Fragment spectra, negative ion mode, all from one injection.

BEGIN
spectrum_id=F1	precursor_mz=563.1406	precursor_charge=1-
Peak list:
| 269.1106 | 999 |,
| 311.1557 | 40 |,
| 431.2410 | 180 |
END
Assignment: Tentative composition C26H27O14-. This scan alone may not settle the call. Much of the strong signal is not assigned to this ion. RT = 72.4 min Energy setting: 35.

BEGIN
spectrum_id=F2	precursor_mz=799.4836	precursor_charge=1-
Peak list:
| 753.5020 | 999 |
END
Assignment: Tentative composition C42H71O14-. Much of the strong signal is not assigned to this ion. RT = 72.7 min Energy setting: 35.

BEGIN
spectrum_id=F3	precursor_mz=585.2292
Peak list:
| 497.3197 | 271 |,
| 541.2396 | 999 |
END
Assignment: Losses from the precursor: CO2 to 541.2396. Ranked ion formulas (unconfirmed): C26H37N2O13- 0.14; C38H33O6- 0.14. RT = 72.8 min Energy setting: 35.

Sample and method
Listed for the study as a whole: Petroselinum crispum, blank sample
Instrument: LTQ-FT (Thermo Fisher Scientific)
Sample: organism: Petroselinum crispum; tissue: shoot; cultivar: Paramount; treatment: greenhouse grown, 15N labeled
Data set: LC-MS analysis of parsley
Accession: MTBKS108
